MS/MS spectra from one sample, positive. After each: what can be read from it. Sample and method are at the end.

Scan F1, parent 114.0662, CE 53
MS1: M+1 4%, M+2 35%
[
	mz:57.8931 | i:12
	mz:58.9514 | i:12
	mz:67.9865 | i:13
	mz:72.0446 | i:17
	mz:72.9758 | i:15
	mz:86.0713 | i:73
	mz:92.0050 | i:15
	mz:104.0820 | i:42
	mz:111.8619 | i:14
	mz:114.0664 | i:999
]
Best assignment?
Composition C4H8N3O+; not identified further. This scan alone may not settle the call. Eluted at 1530 s.

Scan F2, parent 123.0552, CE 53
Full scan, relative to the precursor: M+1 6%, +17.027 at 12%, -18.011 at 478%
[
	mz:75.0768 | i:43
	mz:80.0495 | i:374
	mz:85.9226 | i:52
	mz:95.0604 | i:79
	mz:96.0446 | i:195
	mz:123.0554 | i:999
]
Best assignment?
[M+H]+ of C6H6N2O; best candidate, uncertain: Nicotinamide, NC(=O)c1cccnc1. Eluted at 1530 s.
Candidates for C6H6N2O [M+H]+, with the chance of each: Nicotinamide, NC(=O)c1cccnc1 0.70; Isonicotinamide, NC(=O)c1ccncc1 0.04; none of these 0.26
Assigned peaks: 80.0495 C5H6N+; 95.0604 C5H7N2+; 96.0446 C5H6NO+; 123.0554 C6H7N2O+ precursor

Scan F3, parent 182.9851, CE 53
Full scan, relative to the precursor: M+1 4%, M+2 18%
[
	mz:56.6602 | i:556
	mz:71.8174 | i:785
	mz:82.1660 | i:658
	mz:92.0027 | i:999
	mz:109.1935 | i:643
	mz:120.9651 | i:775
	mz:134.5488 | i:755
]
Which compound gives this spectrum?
Reads as inorganic or metal-containing ion. This scan alone may not settle the call. Eluted at 1531 s.

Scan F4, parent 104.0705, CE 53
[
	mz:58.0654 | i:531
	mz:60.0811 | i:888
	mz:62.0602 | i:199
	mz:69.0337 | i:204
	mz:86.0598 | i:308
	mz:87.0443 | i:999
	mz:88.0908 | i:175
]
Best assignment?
C4H10NO2+; most likely C4H9NO2 as [M+H]+. No structure assigned. The spectrum may be mixed. Eluted at 1531 s.
Candidates for C4H9NO2 [M+H]+, with the chance of each: gamma-Aminobutyric acid, NCCCC(=O)O 0.29; 3-Aminobutanoic acid, CC(N)CC(=O)O 0.04; none of these 0.67
Assigned peaks: 58.0654 C3H8N+; 60.0811 C3H10N+; 62.0602 C2H8NO+; 69.0337 C4H5O+; 86.0598 C4H8NO+; 87.0443 C4H7O2+

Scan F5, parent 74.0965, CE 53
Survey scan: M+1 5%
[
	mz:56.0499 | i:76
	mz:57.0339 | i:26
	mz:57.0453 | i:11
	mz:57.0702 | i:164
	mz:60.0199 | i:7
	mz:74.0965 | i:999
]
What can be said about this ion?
Composition C4H12N+; not identified further. Eluted at 1533 s.
Assigned peaks: 57.0702 C4H9+; 74.0965 C4H12N+ precursor

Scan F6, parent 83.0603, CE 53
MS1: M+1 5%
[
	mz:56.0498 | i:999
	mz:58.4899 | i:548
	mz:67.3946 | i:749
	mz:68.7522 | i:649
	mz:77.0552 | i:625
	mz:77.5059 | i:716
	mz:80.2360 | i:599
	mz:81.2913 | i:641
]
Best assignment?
C4H7N2+; most likely C4H6N2 as [M+H]+. No structure assigned. Some main peaks are unassigned, so the spectrum may be mixed. Eluted at 1533 s.

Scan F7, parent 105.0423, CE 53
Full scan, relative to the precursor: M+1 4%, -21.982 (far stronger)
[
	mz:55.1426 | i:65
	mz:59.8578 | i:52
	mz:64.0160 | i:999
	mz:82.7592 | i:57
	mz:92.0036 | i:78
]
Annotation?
Composition C4H6N2Na+; not identified further. Another ion of the same compound would help confirm this. Eluted at 1537 s.
Assigned peaks: 64.0160 C2H3NNa+

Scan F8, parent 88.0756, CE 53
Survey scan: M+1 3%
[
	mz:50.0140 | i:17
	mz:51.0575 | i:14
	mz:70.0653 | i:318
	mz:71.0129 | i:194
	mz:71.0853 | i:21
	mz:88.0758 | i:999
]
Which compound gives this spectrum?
C4H10NO+; most likely C4H9NO as [M+H]+. No structure assigned. This scan alone may not settle the call. Eluted at 1537 s.
Candidates for C4H9NO [M+H]+, with the chance of each: 2-(1-Aziridinyl)ethanol, OCCN1CC1 0.24; 3-aminobut-3-en-2-ol, C=C(N)C(C)O 0.06; (1-methylaziridin-2-yl)methanol, CN1CC1CO 0.05; none of these 0.65
Assigned peaks: 70.0653 C4H8N+; 88.0758 C4H10NO+ precursor

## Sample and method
Acquired on: Thermo Q Exactive Orbitrap
Sample metadata: run type: pooled QC; material: Duodenum; chromatography: HILIC; Merck SeQuant ZIC-HILIC (150 x 2.1 mm, 5 µm)
Study: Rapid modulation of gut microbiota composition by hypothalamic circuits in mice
